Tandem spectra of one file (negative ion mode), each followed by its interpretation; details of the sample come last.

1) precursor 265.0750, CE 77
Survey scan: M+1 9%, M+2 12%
59.0140 / 100 <C2H3O2->, 65.6057 / 8, 131.1185 / 8, 237.1610 / 8, 107.1969 / 8
Result: Ion formula probably C10H17O6S-. Eluted at 280 s.

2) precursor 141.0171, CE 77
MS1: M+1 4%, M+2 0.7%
59.0139 / 100 <C2H3O2- (C2H3NaO2 lost)>
Result: Ion formula probably C4H6NaO4-. Another ion of the same compound would help confirm this. Eluted at 281 s.

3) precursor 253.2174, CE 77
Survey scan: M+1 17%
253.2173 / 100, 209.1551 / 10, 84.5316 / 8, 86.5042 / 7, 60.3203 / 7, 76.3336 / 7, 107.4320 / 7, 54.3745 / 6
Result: Composition C16H29O2-; not identified further. A better scan would help confirm this. Eluted at 281 s.

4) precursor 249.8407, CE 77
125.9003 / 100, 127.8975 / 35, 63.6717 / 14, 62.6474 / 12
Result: Reads as inorganic or metal-containing ion. A better scan would help confirm this. Eluted at 281 s.

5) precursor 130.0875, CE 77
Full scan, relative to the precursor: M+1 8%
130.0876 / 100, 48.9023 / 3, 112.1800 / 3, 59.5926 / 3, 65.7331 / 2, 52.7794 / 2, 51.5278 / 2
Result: Composition C6H12NO2-; not identified further. A better scan would help confirm this. Eluted at 282 s.

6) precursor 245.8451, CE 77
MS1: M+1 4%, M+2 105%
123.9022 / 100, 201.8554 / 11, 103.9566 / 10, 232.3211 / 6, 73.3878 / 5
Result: Reads as inorganic or metal-containing ion. Eluted at 282 s.

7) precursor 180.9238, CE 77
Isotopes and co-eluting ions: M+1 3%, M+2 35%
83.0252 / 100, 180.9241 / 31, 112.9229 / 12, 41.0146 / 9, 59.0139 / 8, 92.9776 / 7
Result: Unassigned. Eluted at 282 s.

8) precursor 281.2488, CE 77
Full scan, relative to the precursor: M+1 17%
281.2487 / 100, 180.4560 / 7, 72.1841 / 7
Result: Ion formula probably C18H33O2-. A better scan would help confirm this. Eluted at 282 s.

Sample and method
Mass spectrometer: Thermo Orbitrap Exploris 240
Sample: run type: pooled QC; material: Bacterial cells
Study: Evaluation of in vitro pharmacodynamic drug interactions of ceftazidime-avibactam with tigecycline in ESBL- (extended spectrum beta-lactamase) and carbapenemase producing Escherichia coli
